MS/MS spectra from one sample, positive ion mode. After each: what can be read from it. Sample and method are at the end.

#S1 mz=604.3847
263.164 59 C16H23O3+
219.138 8 C14H19O2+
207.102 56 C12H15O3+
177.127 100 C12H17O+
163.075 13 C10H11O2+
121.065 18 C8H9O+
87.044 35 C4H7O2+
Annotation: Likely Cc1cc(CCC(=O)OCCOCCOCCOC(=O)CCc2cc(C)c(O)c(C(C)(C)C)c2)cc(C(C)(C)C)c1O (C34H50O8, [M+NH4]+). Likely class: Benzene and substituted derivatives. Confidence 0.85. RT 10.7 min.
Possible structures for C34H50O8 [M+NH4]+ (probability): Cc1cc(CCC(=O)OCCOCCOCCOC(=O)CCc2cc(C)c(O)c(C(C)(C)C)c2)cc(C(C)(C)C)c1O, p=0.85; not listed, p=0.15

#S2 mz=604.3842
263.164 62 C16H23O3+
219.138 7 C14H19O2+
207.101 58 C12H15O3+
177.127 100 C12H17O+
163.075 12 C10H11O2+
121.065 14 C8H9O+
87.044 34 C4H7O2+
Annotation: Likely Cc1cc(CCC(=O)OCCOCCOCCOC(=O)CCc2cc(C)c(O)c(C(C)(C)C)c2)cc(C(C)(C)C)c1O (C34H50O8, [M+NH4]+). Likely class: Benzene and substituted derivatives. Confidence 0.85. RT 11.7 min.
Possible structures for C34H50O8 [M+NH4]+ (probability): Cc1cc(CCC(=O)OCCOCCOCCOC(=O)CCc2cc(C)c(O)c(C(C)(C)C)c2)cc(C(C)(C)C)c1O, p=0.85; not listed, p=0.15

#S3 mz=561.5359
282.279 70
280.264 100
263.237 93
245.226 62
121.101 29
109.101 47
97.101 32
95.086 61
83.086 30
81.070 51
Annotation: Formula candidates: C36H69N2O2+ (score 0.77, explains 100%). If C36H69N2O2+: main product ions: 282.279 C18H36NO+, 280.264 C18H34NO+, 263.237 C18H31O+, 245.226 C18H29+, 121.101 C9H13+, 109.101 C8H13+, 97.101 C7H13+, 95.086 C7H11+, 83.086 C6H11+, 81.070 C6H9+. RT 11.4 min.

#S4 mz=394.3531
377.326 16 C21H45O5+ loss of NH3
195.123 37 C8H19O5+ loss of C13H29N
177.112 5
133.086 26
130.086 88
113.071 31
112.076 100
89.060 57
85.101 8 C6H13+
84.081 6
Annotation: Tentative composition C21H48NO5+. Confidence 0.76. RT 11.2 min.

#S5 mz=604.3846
475.232 3
263.164 67 C16H23O3+
219.138 7 C14H19O2+
207.102 60 C12H15O3+
177.127 100 C12H17O+
163.075 12 C10H11O2+
121.065 16 C8H9O+
87.044 34 C4H7O2+
Annotation: Likely Cc1cc(CCC(=O)OCCOCCOCCOC(=O)CCc2cc(C)c(O)c(C(C)(C)C)c2)cc(C(C)(C)C)c1O (C34H50O8, [M+NH4]+). Likely class: Benzene and substituted derivatives. Confidence 0.85. RT 11.3 min.
Possible structures for C34H50O8 [M+NH4]+ (probability): Cc1cc(CCC(=O)OCCOCCOCCOC(=O)CCc2cc(C)c(O)c(C(C)(C)C)c2)cc(C(C)(C)C)c1O, p=0.85; not listed, p=0.15

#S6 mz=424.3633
407.337 30 C22H47O6+ loss of NH3
257.247 6
239.149 22 C10H23O6+ loss of C12H27N
195.123 3
177.112 12
151.097 4 C6H15O4+
133.086 54
97.101 4
89.060 100
85.101 17 C6H13+
Annotation: Tentatively Laureth-5, CCCCCCCCCCCCOCCOCCOCCOCCOCCO or a related isomer (C22H46O6, [M+NH4]+). Confidence 0.54. RT 10.9 min.
Possible structures for C22H46O6 [M+NH4]+ (probability): Laureth-5, CCCCCCCCCCCCOCCOCCOCCOCCOCCO, p=0.54; not listed, p=0.46

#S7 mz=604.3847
263.164 63 C16H23O3+
219.138 8 C14H19O2+
207.102 59 C12H15O3+
177.127 100 C12H17O+
163.075 12 C10H11O2+
121.065 16 C8H9O+
87.044 33 C4H7O2+
Annotation: Likely Cc1cc(CCC(=O)OCCOCCOCCOC(=O)CCc2cc(C)c(O)c(C(C)(C)C)c2)cc(C(C)(C)C)c1O (C34H50O8, [M+NH4]+). Likely class: Benzene and substituted derivatives. Confidence 0.85. RT 11.2 min.
Possible structures for C34H50O8 [M+NH4]+ (probability): Cc1cc(CCC(=O)OCCOCCOCCOC(=O)CCc2cc(C)c(O)c(C(C)(C)C)c2)cc(C(C)(C)C)c1O, p=0.85; not listed, p=0.15

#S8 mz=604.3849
263.164 57 C16H23O3+
219.138 7 C14H19O2+
207.102 53 C12H15O3+
177.127 100 C12H17O+
163.075 12 C10H11O2+
121.065 17 C8H9O+
87.044 34 C4H7O2+
Annotation: Likely Cc1cc(CCC(=O)OCCOCCOCCOC(=O)CCc2cc(C)c(O)c(C(C)(C)C)c2)cc(C(C)(C)C)c1O (C34H50O8, [M+NH4]+). Likely class: Benzene and substituted derivatives. Confidence 0.85. RT 11.4 min.
Possible structures for C34H50O8 [M+NH4]+ (probability): Cc1cc(CCC(=O)OCCOCCOCCOC(=O)CCc2cc(C)c(O)c(C(C)(C)C)c2)cc(C(C)(C)C)c1O, p=0.85; not listed, p=0.15

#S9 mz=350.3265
333.300 24 C19H41O4+ loss of NH3
151.096 100 C6H15O4+ loss of C13H29N
133.086 21
113.132 3
107.070 5 C4H11O3+
99.117 4
89.060 70
85.101 40 C6H13+
Annotation: Tentatively 2-[2-(2-tridecoxyethoxy)ethoxy]ethanol, CCCCCCCCCCCCCOCCOCCOCCO or a related isomer (C19H40O4, [M+NH4]+). Likely class: Organooxygen compounds. Confidence 0.57. RT 10.9 min.
Possible structures for C19H40O4 [M+NH4]+ (probability): 2-[2-(2-tridecoxyethoxy)ethoxy]ethanol, CCCCCCCCCCCCCOCCOCCOCCO, p=0.57; not listed, p=0.43

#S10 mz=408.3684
195.123 100 C8H19O5+
177.112 8
151.096 9 C6H15O4+
133.086 42
107.070 8 C4H11O3+
89.060 80
Annotation: Tentatively 2-[2-[2-(2-tetradecoxyethoxy)ethoxy]ethoxy]ethanol, CCCCCCCCCCCCCCOCCOCCOCCOCCO or a related isomer (C22H46O5, [M+NH4]+). Likely class: Organooxygen compounds. Confidence 0.64. RT 11.3 min.
Possible structures for C22H46O5 [M+NH4]+ (probability): 2-[2-[2-(2-tetradecoxyethoxy)ethoxy]ethoxy]ethanol, CCCCCCCCCCCCCCOCCOCCOCCOCCO, p=0.64; not listed, p=0.36

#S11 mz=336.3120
319.300 85
301.289 49
123.117 40 C9H15+
121.101 36 C9H13+
109.101 69 C8H13+
97.101 53 C7H13+
95.086 100 C7H11+
89.060 31
83.086 58 C6H11+
81.070 96 C6H9+
Annotation: Tentatively Triethylene Glycol Monododecyl Ether, CCCCCCCCCCCCOCCOCCOCCO or a related isomer (C18H38O4, [M+NH4]+). This scan alone may not settle the call. Confidence 0.58. RT 11.0 min.
Possible structures for C18H38O4 [M+NH4]+ (probability): Triethylene Glycol Monododecyl Ether, CCCCCCCCCCCCOCCOCCOCCO, p=0.58; 2-[2-[2-(10-methylundecoxy)ethoxy]ethoxy]ethanol, CC(C)CCCCCCCCCOCCOCCOCCO, p=0.04; 2-[2-[2-(3-methylundecoxy)ethoxy]ethoxy]ethanol, CCCCCCCCC(C)CCOCCOCCOCCO, p=0.03; 2-[2-[2-(9-methylundecoxy)ethoxy]ethoxy]ethanol, CCC(C)CCCCCCCCOCCOCCOCCO, p=0.03; not listed, p=0.32

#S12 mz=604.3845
263.164 63 C16H23O3+
219.138 8 C14H19O2+
207.101 60 C12H15O3+
177.127 100 C12H17O+
163.075 12 C10H11O2+
121.065 16 C8H9O+
87.044 33 C4H7O2+
Annotation: Likely Cc1cc(CCC(=O)OCCOCCOCCOC(=O)CCc2cc(C)c(O)c(C(C)(C)C)c2)cc(C(C)(C)C)c1O (C34H50O8, [M+NH4]+). Likely class: Benzene and substituted derivatives. Confidence 0.85. RT 10.7 min.
Possible structures for C34H50O8 [M+NH4]+ (probability): Cc1cc(CCC(=O)OCCOCCOCCOC(=O)CCc2cc(C)c(O)c(C(C)(C)C)c2)cc(C(C)(C)C)c1O, p=0.85; not listed, p=0.15

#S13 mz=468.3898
451.363 4
368.347 3
283.175 54 C12H27O7+ loss of C12H27N
239.149 3
195.123 4 C8H19O5+
177.112 19
133.086 63
89.060 100
85.101 3
Annotation: Likely formula C24H50O7 ([M+NH4]+, ion C24H54NO7+). Likely class: Organooxygen compounds. Confidence 0.84. RT 10.8 min.
Possible structures for C24H50O7 [M+NH4]+ (probability): Hexaethylene glycol monododecyl ether, CCCCCCCCCCCCOCCOCCOCCOCCOCCOCCO, p=0.23; CCCCCCCCCCC(C)OCCOCCOCCOCCOCCOCCO (in silico), p=0.05; not listed, p=0.72

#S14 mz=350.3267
333.300 14 C19H41O4+ loss of NH3
151.096 100 C6H15O4+ loss of C13H29N
133.086 19
107.070 5 C4H11O3+
89.060 74
85.101 22 C6H13+
Annotation: Tentatively 2-[2-(2-tridecoxyethoxy)ethoxy]ethanol, CCCCCCCCCCCCCOCCOCCOCCO or a related isomer (C19H40O4, [M+NH4]+). Likely class: Organooxygen compounds. Confidence 0.57. RT 11.0 min.
Possible structures for C19H40O4 [M+NH4]+ (probability): 2-[2-(2-tridecoxyethoxy)ethoxy]ethanol, CCCCCCCCCCCCCOCCOCCOCCO, p=0.57; not listed, p=0.43

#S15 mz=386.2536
313.164 19 C16H25O6+ loss of C4H11N
263.164 18
207.101 100 C12H15O3+ loss of C8H21NO3
177.127 51 C12H17O+
163.075 11 C10H11O2+
133.086 5 C6H13O3+
121.065 30 C8H9O+
89.060 4
87.044 42 C4H7O2+
Annotation: Likely Cc1cc(CCC(=O)OCCOCCOCCO)cc(C(C)(C)C)c1O (C20H32O6, [M+NH4]+). Likely class: Benzene and substituted derivatives. Confidence 0.80. RT 11.7 min.
Possible structures for C20H32O6 [M+NH4]+ (probability): Cc1cc(CCC(=O)OCCOCCOCCO)cc(C(C)(C)C)c1O, p=0.80; not listed, p=0.20

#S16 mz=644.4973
644.497 100 precursor
457.376 22 C27H50N2NaO2+ loss of C9H17NO3
363.225 36 C18H32N2NaO4+
210.110 1
193.131 2 C9H18N2NaO+
Annotation: Likely formula C36H67N3O5 ([M+Na]+, ion C36H67N3NaO5+). Confidence 0.88. RT 10.9 min.

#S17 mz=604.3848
263.164 66 C16H23O3+
219.138 7 C14H19O2+
207.102 59 C12H15O3+
177.127 100 C12H17O+
163.075 13 C10H11O2+
121.065 17 C8H9O+
87.044 35 C4H7O2+
Annotation: Likely Cc1cc(CCC(=O)OCCOCCOCCOC(=O)CCc2cc(C)c(O)c(C(C)(C)C)c2)cc(C(C)(C)C)c1O (C34H50O8, [M+NH4]+). Likely class: Benzene and substituted derivatives. Confidence 0.85. RT 10.9 min.
Possible structures for C34H50O8 [M+NH4]+ (probability): Cc1cc(CCC(=O)OCCOCCOCCOC(=O)CCc2cc(C)c(O)c(C(C)(C)C)c2)cc(C(C)(C)C)c1O, p=0.85; not listed, p=0.15

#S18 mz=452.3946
435.368 5 C24H51O6+ loss of NH3
239.149 81 C10H23O6+
195.122 6 C8H19O5+
177.112 13
151.097 7 C6H15O4+
149.023 28
133.086 76
89.060 100
85.101 12 C6H13+
Annotation: Likely CCCCCCCCCCCCCCOCCOCCOCCOCCOCCO or a close isomer (C24H50O6, [M+NH4]+). Confidence 0.73. RT 11.3 min.
Possible structures for C24H50O6 [M+NH4]+ (probability): CCCCCCCCCCCCCCOCCOCCOCCOCCOCCO, p=0.73; not listed, p=0.27

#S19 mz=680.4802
663.454 34 C42H64O4P+ loss of NH3
607.390 51 C38H56O4P+ loss of C4H11N
551.328 50 C34H48O4P+ loss of C8H19N
495.266 100 C30H40O4P+ loss of C12H27N
439.203 56 C26H32O4P+
383.140 28 C22H24O4P+
327.079 10 C18H16O4P+
154.123 4 C9H16NO+
Annotation: Likely Tris(2,4-di-tert-butylphenyl)phosphate, CC(C)(C)c1ccc(OP(=O)(Oc2ccc(C(C)(C)C)cc2C(C)(C)C)Oc2ccc(C(C)(C)C)cc2C(C)(C)C)c(C(C)(C)C)c1 (C42H63O4P, [M+NH4]+). Likely class: Organic phosphoric acids and derivatives. Confidence 0.84. RT 11.7 min.
Possible structures for C42H63O4P [M+NH4]+ (probability): Tris(2,4-di-tert-butylphenyl)phosphate, CC(C)(C)c1ccc(OP(=O)(Oc2ccc(C(C)(C)C)cc2C(C)(C)C)Oc2ccc(C(C)(C)C)cc2C(C)(C)C)c(C(C)(C)C)c1, p=0.84; not listed, p=0.16

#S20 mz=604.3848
475.232 3
263.164 69 C16H23O3+
219.138 8 C14H19O2+
207.102 59 C12H15O3+
177.127 100 C12H17O+
163.075 13 C10H11O2+
121.065 16 C8H9O+
87.044 33 C4H7O2+
Annotation: Likely Cc1cc(CCC(=O)OCCOCCOCCOC(=O)CCc2cc(C)c(O)c(C(C)(C)C)c2)cc(C(C)(C)C)c1O (C34H50O8, [M+NH4]+). Likely class: Benzene and substituted derivatives. Confidence 0.85. RT 11.7 min.
Possible structures for C34H50O8 [M+NH4]+ (probability): Cc1cc(CCC(=O)OCCOCCOCCOC(=O)CCc2cc(C)c(O)c(C(C)(C)C)c2)cc(C(C)(C)C)c1O, p=0.85; not listed, p=0.15

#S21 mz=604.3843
263.164 64 C16H23O3+
219.138 7 C14H19O2+
207.102 59 C12H15O3+
177.127 100 C12H17O+
163.075 11 C10H11O2+
121.065 18 C8H9O+
87.044 35 C4H7O2+
Annotation: Likely Cc1cc(CCC(=O)OCCOCCOCCOC(=O)CCc2cc(C)c(O)c(C(C)(C)C)c2)cc(C(C)(C)C)c1O (C34H50O8, [M+NH4]+). Likely class: Benzene and substituted derivatives. Confidence 0.85. RT 11.5 min.
Possible structures for C34H50O8 [M+NH4]+ (probability): Cc1cc(CCC(=O)OCCOCCOCCOC(=O)CCc2cc(C)c(O)c(C(C)(C)C)c2)cc(C(C)(C)C)c1O, p=0.85; not listed, p=0.15

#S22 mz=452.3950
293.175 7
195.123 100 C8H19O5+
177.113 9
167.034 9
151.096 8 C6H15O4+
149.023 83
133.086 39
89.060 70
85.101 21 C6H13+
83.086 10 C6H11+
Annotation: Likely formula C24H50O6 ([M+NH4]+, ion C24H54NO6+). Confidence 0.85. RT 11.1 min.
Possible structures for C24H50O6 [M+NH4]+ (probability): CCCCCCCCCCCCCCOCCOCCOCCOCCOCCO, p=0.10; not listed, p=0.90

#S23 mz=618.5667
283.263 100 C18H35O2+
269.247 16 C17H33O2+
255.232 68 C16H31O2+
241.216 3
177.128 3
89.060 3
85.101 3
Annotation: Likely formula C36H72O6 ([M+NH4]+, ion C36H76NO6+). This scan alone may not settle the call. Confidence 0.73. RT 11.7 min.
Possible structures for C36H72O6 [M+NH4]+ (probability): 2-[2-[2-(2-dodecoxyethoxy)ethoxy]ethoxy]ethyl hexadecanoate, CCCCCCCCCCCCCCCC(=O)OCCOCCOCCOCCOCCCCCCCCCCCC, p=0.19; CCCCCCCCCCCCCCCCCCCCCCCCCCCC(=O)OCCOCCOCCOCCO (in silico), p=0.07; not listed, p=0.74

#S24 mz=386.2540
326.305 7
313.165 22 C16H25O6+ loss of C4H11N
263.164 21
207.102 100 C12H15O3+ loss of C8H21NO3
177.127 51 C12H17O+
163.075 11 C10H11O2+
133.086 6 C6H13O3+
121.065 31 C8H9O+
89.060 5 C4H9O2+
87.044 50 C4H7O2+
Annotation: Likely Cc1cc(CCC(=O)OCCOCCOCCO)cc(C(C)(C)C)c1O (C20H32O6, [M+NH4]+). Likely class: Benzene and substituted derivatives. Confidence 0.80. RT 11.2 min.
Possible structures for C20H32O6 [M+NH4]+ (probability): Cc1cc(CCC(=O)OCCOCCOCCO)cc(C(C)(C)C)c1O, p=0.80; not listed, p=0.20

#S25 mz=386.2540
313.165 19 C16H25O6+ loss of C4H11N
263.164 18
219.138 3
207.102 100 C12H15O3+ loss of C8H21NO3
177.127 49 C12H17O+
163.075 11 C10H11O2+
133.085 5 C6H13O3+
121.065 31 C8H9O+
89.060 5 C4H9O2+
87.044 42 C4H7O2+
Annotation: Likely Cc1cc(CCC(=O)OCCOCCOCCO)cc(C(C)(C)C)c1O (C20H32O6, [M+NH4]+). Likely class: Benzene and substituted derivatives. Confidence 0.80. RT 11.8 min.
Possible structures for C20H32O6 [M+NH4]+ (probability): Cc1cc(CCC(=O)OCCOCCOCCO)cc(C(C)(C)C)c1O, p=0.80; not listed, p=0.20

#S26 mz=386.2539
313.165 19 C16H25O6+ loss of C4H11N
263.164 20
207.102 100 C12H15O3+ loss of C8H21NO3
177.127 44 C12H17O+
163.075 10 C10H11O2+
133.086 4 C6H13O3+
121.065 26 C8H9O+
89.060 5 C4H9O2+
87.044 40 C4H7O2+
Annotation: Likely Cc1cc(CCC(=O)OCCOCCOCCO)cc(C(C)(C)C)c1O (C20H32O6, [M+NH4]+). Confidence 0.80. RT 11.4 min.
Possible structures for C20H32O6 [M+NH4]+ (probability): Cc1cc(CCC(=O)OCCOCCOCCO)cc(C(C)(C)C)c1O, p=0.80; not listed, p=0.20

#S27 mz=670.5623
523.472 100 C33H63O4+ loss of C6H13NO3
425.326 68 C25H45O5+
411.310 17 C24H43O5+
397.295 63 C23H41O5+
113.060 19 C6H9O2+
109.101 21 C8H13+
95.086 36 C7H11+
85.101 18 C6H13+
85.065 16 C5H9O+
81.070 24 C6H9+
Annotation: Tentative composition C39H76NO7+. RT 11.4 min.

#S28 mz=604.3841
263.164 70 C16H23O3+
219.138 7 C14H19O2+
207.102 63 C12H15O3+
177.127 100 C12H17O+
163.075 12 C10H11O2+
121.065 17 C8H9O+
87.044 35 C4H7O2+
Annotation: Likely Cc1cc(CCC(=O)OCCOCCOCCOC(=O)CCc2cc(C)c(O)c(C(C)(C)C)c2)cc(C(C)(C)C)c1O (C34H50O8, [M+NH4]+). Likely class: Benzene and substituted derivatives. Confidence 0.85. RT 11.0 min.
Possible structures for C34H50O8 [M+NH4]+ (probability): Cc1cc(CCC(=O)OCCOCCOCCOC(=O)CCc2cc(C)c(O)c(C(C)(C)C)c2)cc(C(C)(C)C)c1O, p=0.85; not listed, p=0.15

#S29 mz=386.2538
313.164 17 C16H25O6+ loss of C4H11N
263.164 22
207.101 100 C12H15O3+ loss of C8H21NO3
177.127 45 C12H17O+
163.075 10 C10H11O2+
133.086 6 C6H13O3+
121.065 27 C8H9O+
89.060 4 C4H9O2+
87.044 43 C4H7O2+
Annotation: Likely Cc1cc(CCC(=O)OCCOCCOCCO)cc(C(C)(C)C)c1O (C20H32O6, [M+NH4]+). Likely class: Benzene and substituted derivatives. Confidence 0.80. RT 11.6 min.
Possible structures for C20H32O6 [M+NH4]+ (probability): Cc1cc(CCC(=O)OCCOCCOCCO)cc(C(C)(C)C)c1O, p=0.80; not listed, p=0.20

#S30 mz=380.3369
363.311 28 C20H43O5+ loss of NH3
251.047 100
195.123 29 C8H19O5+ loss of C12H27N
177.112 8
153.070 3
151.096 5 C6H15O4+
133.086 29
107.070 4 C4H11O3+
89.060 63
85.101 9 C6H13+
Annotation: Ion formula C20H46NO5+; adduct and structure open. Confidence 0.99. RT 11.0 min.

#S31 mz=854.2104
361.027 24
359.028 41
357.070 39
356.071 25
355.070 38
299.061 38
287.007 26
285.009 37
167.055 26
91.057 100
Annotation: Likely siloxane background ion. This scan alone may not settle the call. Confidence 0.93. RT 11.6 min.

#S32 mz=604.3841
263.164 63 C16H23O3+
219.138 8 C14H19O2+
207.101 57 C12H15O3+
177.127 100 C12H17O+
163.075 12 C10H11O2+
121.065 18 C8H9O+
87.044 36 C4H7O2+
Annotation: Likely Cc1cc(CCC(=O)OCCOCCOCCOC(=O)CCc2cc(C)c(O)c(C(C)(C)C)c2)cc(C(C)(C)C)c1O (C34H50O8, [M+NH4]+). Likely class: Benzene and substituted derivatives. Confidence 0.85. RT 11.2 min.
Possible structures for C34H50O8 [M+NH4]+ (probability): Cc1cc(CCC(=O)OCCOCCOCCOC(=O)CCc2cc(C)c(O)c(C(C)(C)C)c2)cc(C(C)(C)C)c1O, p=0.85; not listed, p=0.15

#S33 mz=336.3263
319.300 69 C22H39O+ loss of NH3
301.289 46 C22H37+ loss of H2O + NH3
151.097 67
123.117 34 C9H15+
109.101 66 C8H13+
97.101 51 C7H13+
95.086 100 C7H11+
89.060 54
83.086 56 C6H11+
81.070 88 C6H9+
Annotation: Tentative composition C22H42NO+. Confidence 0.87. RT 10.9 min.

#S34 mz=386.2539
313.164 17 C16H25O6+ loss of C4H11N
263.164 21
207.102 100 C12H15O3+ loss of C8H21NO3
177.127 48 C12H17O+
163.075 10 C10H11O2+
133.086 6 C6H13O3+
121.065 30 C8H9O+
89.060 4 C4H9O2+
87.044 41 C4H7O2+
Annotation: Likely Cc1cc(CCC(=O)OCCOCCOCCO)cc(C(C)(C)C)c1O (C20H32O6, [M+NH4]+). Likely class: Benzene and substituted derivatives. Confidence 0.80. RT 11.1 min.
Possible structures for C20H32O6 [M+NH4]+ (probability): Cc1cc(CCC(=O)OCCOCCOCCO)cc(C(C)(C)C)c1O, p=0.80; not listed, p=0.20

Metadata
Instrument: Q Exactive
This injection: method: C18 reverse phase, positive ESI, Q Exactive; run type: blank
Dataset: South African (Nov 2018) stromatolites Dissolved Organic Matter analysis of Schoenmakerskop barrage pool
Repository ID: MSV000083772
